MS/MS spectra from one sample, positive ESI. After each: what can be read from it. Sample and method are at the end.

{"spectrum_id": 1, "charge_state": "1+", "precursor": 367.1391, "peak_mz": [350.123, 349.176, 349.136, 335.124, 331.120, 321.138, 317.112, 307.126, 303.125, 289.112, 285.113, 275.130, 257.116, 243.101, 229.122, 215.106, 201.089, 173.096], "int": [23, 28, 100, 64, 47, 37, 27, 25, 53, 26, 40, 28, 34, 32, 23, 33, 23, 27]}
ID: Ion formula C18H23O8+; adduct and structure open. A better scan would help confirm this. Eluted at 227 s.

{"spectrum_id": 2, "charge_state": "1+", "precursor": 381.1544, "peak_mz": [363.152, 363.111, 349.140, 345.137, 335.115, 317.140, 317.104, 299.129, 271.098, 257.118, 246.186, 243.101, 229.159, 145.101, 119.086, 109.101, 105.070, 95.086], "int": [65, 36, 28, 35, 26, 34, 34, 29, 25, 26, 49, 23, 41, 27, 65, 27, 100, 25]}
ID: Fragments: 229.159 C16H21O+, 119.086 C9H11+, 105.070 C8H9+. Likely formula C19H24O8 ([M+H]+, ion C19H25O8+). Eluted at 232 s.

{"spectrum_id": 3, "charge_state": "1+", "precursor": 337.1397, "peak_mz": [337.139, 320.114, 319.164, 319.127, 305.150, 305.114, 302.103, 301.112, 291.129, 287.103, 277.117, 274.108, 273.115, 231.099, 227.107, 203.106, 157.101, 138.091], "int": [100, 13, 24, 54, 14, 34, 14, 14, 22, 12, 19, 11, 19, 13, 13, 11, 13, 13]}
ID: Losses from the precursor: NH3 to 320.114, CH4O to 305.114, H2O + NH3 to 302.103. Assigned ions: 320.114 C16H18NO6+, 305.114 C15H17N2O5+, 302.103 C16H16NO5+, 227.107 C15H15O2+, 157.101 C12H13+, 138.091 C8H12NO+. Ion formula probably C16H21N2O6+. Eluted at 225 s.

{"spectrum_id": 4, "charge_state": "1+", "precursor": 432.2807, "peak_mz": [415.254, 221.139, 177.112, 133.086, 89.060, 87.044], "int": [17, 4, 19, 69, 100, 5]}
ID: Losses from the precursor: NH3 to 415.254. Peaks explained: 415.254 C18H39O10+, 177.112 C8H17O4+, 133.086 C6H13O3+, 89.060 C4H9O2+, 87.044 C4H7O2+. Likely Nonaethylene glycol, OCCOCCOCCOCCOCCOCCOCCOCCOCCO (C18H38O10, [M+NH4]+). Eluted at 230 s.
Structure candidates for C18H38O10 [M+NH4]+, most likely first: Nonaethylene glycol, OCCOCCOCCOCCOCCOCCOCCOCCOCCO 0.72 | something else 0.28

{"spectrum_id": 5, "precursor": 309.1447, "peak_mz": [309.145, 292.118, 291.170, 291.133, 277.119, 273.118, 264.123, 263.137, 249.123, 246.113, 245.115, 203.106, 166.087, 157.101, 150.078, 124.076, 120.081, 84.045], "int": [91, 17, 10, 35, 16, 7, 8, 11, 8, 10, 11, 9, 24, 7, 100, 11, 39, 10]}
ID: Losses from the precursor: NH3 to 292.118, H2O to 291.133, CH4O to 277.119. Fragments: 291.133 C15H19N2O4+, 166.087 C9H12NO2+, 120.081 C8H10N+. Likely formula C15H20N2O5 ([M+H]+, ion C15H21N2O5+). Eluted at 225 s.

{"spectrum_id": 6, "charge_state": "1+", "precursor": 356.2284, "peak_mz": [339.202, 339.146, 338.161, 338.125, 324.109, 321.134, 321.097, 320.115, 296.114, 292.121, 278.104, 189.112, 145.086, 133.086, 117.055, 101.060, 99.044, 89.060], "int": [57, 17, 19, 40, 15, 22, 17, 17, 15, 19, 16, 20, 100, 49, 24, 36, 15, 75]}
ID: Losses from the precursor: NH3 to 339.202. Fragment formulas: 339.202 C15H31O8+, 145.086 C7H13O3+, 133.086 C6H13O3+, 89.060 C4H9O2+. [M+NH4]+ of C15H30O8; a weak lead is CCOC(=O)CCOCCOCCOCCOCCOCCO or something close to it. Eluted at 229 s.
Structure candidates for C15H30O8 [M+NH4]+, most likely first: CCOC(=O)CCOCCOCCOCCOCCOCCO 0.36 | something else 0.64

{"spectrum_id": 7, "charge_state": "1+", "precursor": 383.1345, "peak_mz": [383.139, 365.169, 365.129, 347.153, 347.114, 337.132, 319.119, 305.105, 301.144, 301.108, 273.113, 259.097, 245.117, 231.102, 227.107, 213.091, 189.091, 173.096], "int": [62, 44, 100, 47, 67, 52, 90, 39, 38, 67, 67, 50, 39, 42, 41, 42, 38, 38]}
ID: Losses from the precursor: 2 H2O to 347.114, CH2O2 + H2O to 319.119. Main product ions: 319.119 C17H19O6+, 301.108 C17H17O5+. Likely formula C18H22O9 ([M+H]+, ion C18H23O9+). Eluted at 231 s.

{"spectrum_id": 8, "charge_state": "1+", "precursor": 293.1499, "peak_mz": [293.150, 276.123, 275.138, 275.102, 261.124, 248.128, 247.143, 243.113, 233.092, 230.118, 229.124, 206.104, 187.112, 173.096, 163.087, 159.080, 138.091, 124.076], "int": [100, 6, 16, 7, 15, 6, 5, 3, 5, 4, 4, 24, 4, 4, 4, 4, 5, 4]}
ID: Losses from the precursor: NH3 to 276.123, CH4O to 261.124, CH3NO to 248.128, CH2O2 to 247.143. Main product ions: 276.123 C15H18NO4+, 261.124 C14H17N2O3+, 248.128 C14H18NO3+. Likely formula C15H20N2O4 ([M+H]+, ion C15H21N2O4+). Eluted at 233 s.

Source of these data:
Source given for the study: environmental samples
Mass spectrometer: Q Exactive
Preparation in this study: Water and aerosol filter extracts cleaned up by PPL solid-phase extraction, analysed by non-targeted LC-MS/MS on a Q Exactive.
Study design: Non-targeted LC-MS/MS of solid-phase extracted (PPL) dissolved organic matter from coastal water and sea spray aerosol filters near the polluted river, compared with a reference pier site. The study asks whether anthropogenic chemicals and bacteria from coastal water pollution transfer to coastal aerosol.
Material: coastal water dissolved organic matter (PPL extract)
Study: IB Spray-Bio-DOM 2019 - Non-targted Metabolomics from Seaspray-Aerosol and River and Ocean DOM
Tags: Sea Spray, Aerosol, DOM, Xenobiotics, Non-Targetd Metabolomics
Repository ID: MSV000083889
